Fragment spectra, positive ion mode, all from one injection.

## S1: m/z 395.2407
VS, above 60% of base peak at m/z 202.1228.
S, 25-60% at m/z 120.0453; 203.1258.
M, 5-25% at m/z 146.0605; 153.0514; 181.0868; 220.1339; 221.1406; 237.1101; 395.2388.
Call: No confident formula. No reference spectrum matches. Retention time: 4.2 min.

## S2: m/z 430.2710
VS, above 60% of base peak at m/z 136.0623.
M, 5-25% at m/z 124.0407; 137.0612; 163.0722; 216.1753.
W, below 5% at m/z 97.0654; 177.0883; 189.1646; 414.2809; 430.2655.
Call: Ion formula probably C24H36N3O4+. Retention time: 4.2 min.

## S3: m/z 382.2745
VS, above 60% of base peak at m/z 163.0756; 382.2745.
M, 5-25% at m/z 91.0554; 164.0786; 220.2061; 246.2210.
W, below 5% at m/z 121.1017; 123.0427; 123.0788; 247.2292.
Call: Ion formula probably C25H36NO2+. (p = 0.59). Retention time: 4.3 min.
Annotated peaks: 121.1017 = C9H13+ | 163.0756 = C10H11O2+ | 220.2061 = C15H26N+ | 246.2210 = C17H28N+ | 382.2745 = precursor

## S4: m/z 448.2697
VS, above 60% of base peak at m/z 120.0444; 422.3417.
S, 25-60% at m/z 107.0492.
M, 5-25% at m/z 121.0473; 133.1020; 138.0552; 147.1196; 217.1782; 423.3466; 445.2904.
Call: Ion formula probably C25H38NO6+. (p = 0.53). Retention time: 4.4 min.
Annotated peaks: 107.0492 = C7H7O+ | 120.0444 = C7H6NO+ | 133.1020 = C10H13+ | 138.0552 = C7H8NO2+

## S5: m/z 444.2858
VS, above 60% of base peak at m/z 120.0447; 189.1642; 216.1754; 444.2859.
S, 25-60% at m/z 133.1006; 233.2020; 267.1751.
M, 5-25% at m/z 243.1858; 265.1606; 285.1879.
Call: Fragments with one fitting formula: 133.1006 C10H13+. No confident formula. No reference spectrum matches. Retention time: 4.4 min.

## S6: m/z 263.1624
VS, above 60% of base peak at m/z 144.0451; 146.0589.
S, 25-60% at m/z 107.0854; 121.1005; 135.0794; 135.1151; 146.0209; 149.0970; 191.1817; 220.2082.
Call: Fragments with one fitting formula: 107.0854 C8H11+. No confident formula. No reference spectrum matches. Retention time: 4.5 min.

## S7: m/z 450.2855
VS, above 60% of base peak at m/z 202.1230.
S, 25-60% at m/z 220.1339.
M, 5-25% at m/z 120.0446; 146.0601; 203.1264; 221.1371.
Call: Ion formula probably C25H40NO6+. (p = 0.58). Retention time: 4.7 min.
Annotated peaks: 120.0446 = C7H6NO+ | 146.0601 = C9H8NO+ | 202.1230 = C13H16NO+ | 220.1339 = C13H18NO2+

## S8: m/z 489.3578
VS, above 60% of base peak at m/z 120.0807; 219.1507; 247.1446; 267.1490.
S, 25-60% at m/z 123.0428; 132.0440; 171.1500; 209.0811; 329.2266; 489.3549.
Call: Fragments with one fitting formula: 171.1500 C9H19N2O+, 120.0807 C8H10N+. Often a marker: 120.0807 (phenylalanine immonium); isomers are possible. No confident formula. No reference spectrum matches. Retention time: 4.7 min.

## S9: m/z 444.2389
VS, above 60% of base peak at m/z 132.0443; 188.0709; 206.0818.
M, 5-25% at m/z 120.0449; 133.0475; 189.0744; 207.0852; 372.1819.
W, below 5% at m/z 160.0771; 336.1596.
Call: C25H34NO6+; most likely C25H33NO6 as [M+H]+. No structure assigned. (p = 0.76). Retention time: 4.7 min.
Chance of each structure for C25H33NO6 [M+H]+: CCCCCOC(=O)C1=C(C)NC2=C(C(=O)CCC2)C1c1cc(OC)c(OC)c(OC)c1 (0.06) | CCCCCOC(=O)C1=C(C)NC2=C(C(=O)CCC2)C1c1ccc(OC)c(OC)c1OC (0.04) | CCCCCOC(=O)C1=C(C)NC2=C(C(=O)CCC2)C1c1cc(O)c(OCC)c(OC)c1 (in silico) (0.04) | other (0.86)
Annotated peaks: 120.0449 = C7H6NO+ | 132.0443 = C8H6NO+ | 188.0709 = C11H10NO2+ | 206.0818 = C11H12NO3+ | 372.1819 = C21H26NO5+

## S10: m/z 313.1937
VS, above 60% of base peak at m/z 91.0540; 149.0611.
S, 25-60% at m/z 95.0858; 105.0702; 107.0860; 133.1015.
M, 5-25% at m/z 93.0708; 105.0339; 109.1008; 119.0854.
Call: Fragments with one fitting formula: 133.1015 C10H13+, 119.0854 C9H11+, 109.1008 C8H13+, 107.0860 C8H11+, 105.0702 C8H9+, 95.0858 C7H11+, 91.0540 C7H7+. Often a marker: 91.0540 (benzyl or tropylium); isomers are possible. No confident formula. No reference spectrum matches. Retention time: 4.7 min.

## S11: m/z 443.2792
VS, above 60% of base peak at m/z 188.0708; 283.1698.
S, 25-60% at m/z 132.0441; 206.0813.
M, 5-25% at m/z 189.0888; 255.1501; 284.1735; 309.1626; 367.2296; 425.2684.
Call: The ion is C27H39O5+. A better scan would help confirm this. Much of the strong signal is not assigned to this ion. Retention time: 4.8 min.

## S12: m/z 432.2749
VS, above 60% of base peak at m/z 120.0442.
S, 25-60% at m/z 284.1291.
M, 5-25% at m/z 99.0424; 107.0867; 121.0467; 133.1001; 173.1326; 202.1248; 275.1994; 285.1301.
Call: Ion formula probably C25H38NO5+. (p = 0.90). Retention time: 4.8 min.
Annotated peaks: 107.0867 = C8H11+ | 120.0442 = C7H6NO+ | 173.1326 = C13H17+

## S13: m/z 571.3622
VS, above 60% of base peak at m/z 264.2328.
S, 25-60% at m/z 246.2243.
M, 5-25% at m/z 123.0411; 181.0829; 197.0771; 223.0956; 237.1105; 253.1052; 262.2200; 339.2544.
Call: Ion formula probably C34H51O7+. A better scan would help confirm this. Much of the strong signal is not assigned to this ion. Retention time: 4.8 min.

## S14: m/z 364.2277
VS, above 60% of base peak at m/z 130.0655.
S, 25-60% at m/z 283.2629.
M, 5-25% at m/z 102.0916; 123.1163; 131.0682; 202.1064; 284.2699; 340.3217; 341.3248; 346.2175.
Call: C24H30NO2+; most likely C24H29NO2 as [M+H]+. No structure assigned. (p = 0.72). Retention time: 4.9 min.
Annotated peaks: 102.0916 = C5H12NO+ | 123.1163 = C9H15+ | 130.0655 = C9H8N+ | 346.2175 = C24H28NO+

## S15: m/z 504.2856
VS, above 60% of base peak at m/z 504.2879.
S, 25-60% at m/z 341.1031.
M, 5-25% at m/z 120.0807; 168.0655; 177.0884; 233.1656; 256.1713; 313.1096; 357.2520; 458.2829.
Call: Fragments with one fitting formula: 120.0807 C8H10N+. Often a marker: 120.0807 (phenylalanine immonium); isomers are possible. No confident formula. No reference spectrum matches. Retention time: 4.9 min.

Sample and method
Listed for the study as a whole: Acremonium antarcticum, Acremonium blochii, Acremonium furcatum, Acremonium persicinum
Mass spectrometer: impact HD
Preparation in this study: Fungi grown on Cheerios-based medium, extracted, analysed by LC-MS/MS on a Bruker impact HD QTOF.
Medium: Cheerios-based medium
Method: LC-MS/MS, Bruker impact HD
Project: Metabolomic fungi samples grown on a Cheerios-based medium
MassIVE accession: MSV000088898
